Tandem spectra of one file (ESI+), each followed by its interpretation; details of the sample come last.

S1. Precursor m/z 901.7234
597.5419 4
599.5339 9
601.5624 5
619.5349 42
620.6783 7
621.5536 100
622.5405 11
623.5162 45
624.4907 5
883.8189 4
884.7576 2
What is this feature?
Ion formula C57H98NaO6+; adduct and structure open. This scan alone may not settle the call. Elutes at 26.8 min.

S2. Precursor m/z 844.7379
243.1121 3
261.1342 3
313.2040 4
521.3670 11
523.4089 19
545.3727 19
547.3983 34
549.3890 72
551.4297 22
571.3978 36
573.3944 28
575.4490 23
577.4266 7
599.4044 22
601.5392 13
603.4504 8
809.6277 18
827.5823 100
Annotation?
Ion formula probably C53H98NO6+. Some main peaks are unassigned, so the spectrum may be mixed. Elutes at 26.9 min.

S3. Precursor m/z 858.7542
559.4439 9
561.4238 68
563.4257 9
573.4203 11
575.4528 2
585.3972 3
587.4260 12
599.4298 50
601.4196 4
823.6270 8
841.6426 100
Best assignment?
Ion formula C54H100NO6+; adduct and structure open. This scan alone may not settle the call. Some main peaks are unassigned, so the spectrum may be mixed. Elutes at 26.9 min.

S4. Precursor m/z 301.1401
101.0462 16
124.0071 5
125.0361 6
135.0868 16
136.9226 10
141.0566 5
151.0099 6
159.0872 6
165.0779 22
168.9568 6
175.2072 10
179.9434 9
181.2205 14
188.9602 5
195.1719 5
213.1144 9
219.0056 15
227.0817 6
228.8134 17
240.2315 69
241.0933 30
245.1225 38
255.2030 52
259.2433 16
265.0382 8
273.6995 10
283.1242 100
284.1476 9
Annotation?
Ion formula probably C16H22NaO4+. This ion alone may not settle the call. Elutes at 27.0 min.

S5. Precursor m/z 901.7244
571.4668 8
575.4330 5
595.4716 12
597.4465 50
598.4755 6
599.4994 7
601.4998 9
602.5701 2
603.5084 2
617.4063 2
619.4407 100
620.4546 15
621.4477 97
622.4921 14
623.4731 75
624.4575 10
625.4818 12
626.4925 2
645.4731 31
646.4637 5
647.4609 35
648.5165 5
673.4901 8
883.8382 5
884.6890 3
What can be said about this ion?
Ion formula C57H98NaO6+; adduct and structure open. This scan alone may not settle the call. Elutes at 27.0 min.

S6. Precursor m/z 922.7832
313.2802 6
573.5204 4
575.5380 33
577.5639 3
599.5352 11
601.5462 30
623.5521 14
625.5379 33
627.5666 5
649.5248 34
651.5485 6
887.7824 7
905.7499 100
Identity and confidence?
Ion formula probably C59H104NO6+. Elutes at 27.0 min.

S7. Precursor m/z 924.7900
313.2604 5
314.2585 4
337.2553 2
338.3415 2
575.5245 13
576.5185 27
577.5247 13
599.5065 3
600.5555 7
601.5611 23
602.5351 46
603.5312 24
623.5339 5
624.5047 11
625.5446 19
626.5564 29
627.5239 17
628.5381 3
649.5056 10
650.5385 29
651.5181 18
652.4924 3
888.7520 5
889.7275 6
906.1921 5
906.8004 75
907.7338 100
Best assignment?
Ion formula probably C59H104NO6+. The selected precursor is its M+2 isotope peak. Elutes at 27.0 min.

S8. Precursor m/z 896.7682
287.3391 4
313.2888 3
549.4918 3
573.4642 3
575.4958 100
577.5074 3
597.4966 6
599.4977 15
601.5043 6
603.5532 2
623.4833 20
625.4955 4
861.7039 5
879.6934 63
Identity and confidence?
Ion formula C57H102NO6+; adduct and structure open. Elutes at 27.0 min.

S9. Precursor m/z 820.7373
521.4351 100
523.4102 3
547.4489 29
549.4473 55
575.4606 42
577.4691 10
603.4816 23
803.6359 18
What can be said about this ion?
Ion formula C51H98NO6+; adduct and structure open. This scan alone may not settle the call. Some main peaks are unassigned, so the spectrum may be mixed. Elutes at 27.1 min.

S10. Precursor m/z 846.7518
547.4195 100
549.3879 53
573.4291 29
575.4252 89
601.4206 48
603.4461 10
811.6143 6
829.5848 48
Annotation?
Ion formula C53H100NO6+; adduct and structure open. This scan alone may not settle the call. Some main peaks are unassigned, so the spectrum may be mixed. Elutes at 27.1 min.

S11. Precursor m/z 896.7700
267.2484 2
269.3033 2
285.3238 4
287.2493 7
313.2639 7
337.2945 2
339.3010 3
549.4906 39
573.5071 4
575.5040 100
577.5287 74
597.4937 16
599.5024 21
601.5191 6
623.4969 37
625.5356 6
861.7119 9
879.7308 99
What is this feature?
Ion formula probably C57H102NO6+. Elutes at 27.2 min.

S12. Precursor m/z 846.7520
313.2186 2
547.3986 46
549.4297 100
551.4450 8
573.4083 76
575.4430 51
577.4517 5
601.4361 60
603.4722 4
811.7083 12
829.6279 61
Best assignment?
Ion formula C53H100NO6+; adduct and structure open. This scan alone may not settle the call. Some main peaks are unassigned, so the spectrum may be mixed. Elutes at 27.2 min.

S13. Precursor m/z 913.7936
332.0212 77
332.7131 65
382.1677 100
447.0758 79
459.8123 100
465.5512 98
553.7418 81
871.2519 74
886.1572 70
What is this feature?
Ion formula probably C57H105N2O6+. This ion alone may not settle the call. Elutes at 27.2 min.

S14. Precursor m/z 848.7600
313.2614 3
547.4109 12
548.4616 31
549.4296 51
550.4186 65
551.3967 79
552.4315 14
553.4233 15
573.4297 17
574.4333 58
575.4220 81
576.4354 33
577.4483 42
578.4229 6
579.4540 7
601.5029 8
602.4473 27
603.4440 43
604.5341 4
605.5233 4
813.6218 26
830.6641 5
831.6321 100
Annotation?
Ion formula C53H100NO6+; adduct and structure open. The selected precursor is its M+2 isotope peak. Elutes at 27.3 min.

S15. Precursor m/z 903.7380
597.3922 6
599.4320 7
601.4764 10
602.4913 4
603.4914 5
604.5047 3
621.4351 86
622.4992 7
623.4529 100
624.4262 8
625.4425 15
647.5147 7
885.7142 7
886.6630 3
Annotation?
Ion formula C57H100NaO6+; adduct and structure open. This scan alone may not settle the call. Some main peaks are unassigned, so the spectrum may be mixed. Elutes at 27.3 min.

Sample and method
Organism: Homo sapiens
Mass spectrometer: LTQ Velos ETD
Sample: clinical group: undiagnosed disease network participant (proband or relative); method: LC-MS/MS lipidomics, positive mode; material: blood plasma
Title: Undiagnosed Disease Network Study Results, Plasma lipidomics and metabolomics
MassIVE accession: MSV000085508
